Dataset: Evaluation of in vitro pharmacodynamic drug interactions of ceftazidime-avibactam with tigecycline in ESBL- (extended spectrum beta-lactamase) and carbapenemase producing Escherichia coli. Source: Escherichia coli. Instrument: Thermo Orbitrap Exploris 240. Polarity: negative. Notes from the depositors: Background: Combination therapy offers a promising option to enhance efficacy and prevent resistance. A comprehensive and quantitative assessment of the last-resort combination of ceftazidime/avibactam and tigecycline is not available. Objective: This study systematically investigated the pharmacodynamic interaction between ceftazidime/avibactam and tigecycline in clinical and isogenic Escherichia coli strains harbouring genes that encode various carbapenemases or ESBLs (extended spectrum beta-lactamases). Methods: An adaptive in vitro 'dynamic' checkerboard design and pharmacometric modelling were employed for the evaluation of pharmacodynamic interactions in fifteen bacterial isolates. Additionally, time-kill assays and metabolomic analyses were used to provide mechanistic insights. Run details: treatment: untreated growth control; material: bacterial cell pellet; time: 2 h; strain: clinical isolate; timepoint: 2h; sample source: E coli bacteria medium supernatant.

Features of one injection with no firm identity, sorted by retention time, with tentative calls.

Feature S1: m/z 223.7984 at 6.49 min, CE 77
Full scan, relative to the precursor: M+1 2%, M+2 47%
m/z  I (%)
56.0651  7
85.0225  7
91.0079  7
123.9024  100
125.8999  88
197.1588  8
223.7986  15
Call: Likely inorganic or metal-containing ion. This scan alone may not settle the call. Confidence 0.78.

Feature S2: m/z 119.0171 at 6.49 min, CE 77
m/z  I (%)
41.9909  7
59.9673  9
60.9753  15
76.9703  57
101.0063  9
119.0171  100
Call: Ion formula probably C4H7O2S-. Likely class: Sulfonyls. Confidence 0.51.
Annotated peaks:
  60.9753 CHOS- (loss of C3H6O)
  76.9703 CHO2S- (loss of C3H6)
  101.0063 C4H5OS- (loss of H2O)
  119.0171 precursor

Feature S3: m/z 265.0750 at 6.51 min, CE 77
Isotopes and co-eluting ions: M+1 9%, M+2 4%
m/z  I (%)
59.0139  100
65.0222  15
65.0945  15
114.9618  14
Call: Likely formula C10H18O6S ([M-H]-, ion C10H17O6S-). This scan alone may not settle the call. Confidence 0.73.
Annotated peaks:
  59.0139 C2H3O2-

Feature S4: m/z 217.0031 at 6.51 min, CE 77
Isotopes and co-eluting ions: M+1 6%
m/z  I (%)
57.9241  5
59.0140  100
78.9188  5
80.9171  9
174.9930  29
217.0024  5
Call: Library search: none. Candidate ion formulas, none certain: C4H11O6P2- 0.21. Precursor loses C2H2O to 174.9930.

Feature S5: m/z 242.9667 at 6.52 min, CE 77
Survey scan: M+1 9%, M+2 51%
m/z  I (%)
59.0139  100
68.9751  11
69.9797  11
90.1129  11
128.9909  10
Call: Ion formula probably C9H8BrO3-. This scan alone may not settle the call. Confidence 0.70.
Annotated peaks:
  59.0139 C2H3O2-

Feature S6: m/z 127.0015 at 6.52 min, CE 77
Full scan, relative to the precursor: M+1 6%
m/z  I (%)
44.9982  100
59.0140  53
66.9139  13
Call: Reads as salt cluster ion (C3H4O4Na-). This scan alone may not settle the call. Confidence 0.95.

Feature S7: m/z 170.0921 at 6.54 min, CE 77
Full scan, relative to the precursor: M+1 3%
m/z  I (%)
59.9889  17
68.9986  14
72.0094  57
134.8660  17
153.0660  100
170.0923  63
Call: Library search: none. No confident formula. Precursor loses NH3 to 153.0660.

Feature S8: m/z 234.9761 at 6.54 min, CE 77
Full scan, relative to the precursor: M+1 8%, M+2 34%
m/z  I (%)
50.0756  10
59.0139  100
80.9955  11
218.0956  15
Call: Likely inorganic or metal-containing ion. This scan alone may not settle the call. Confidence 0.78.
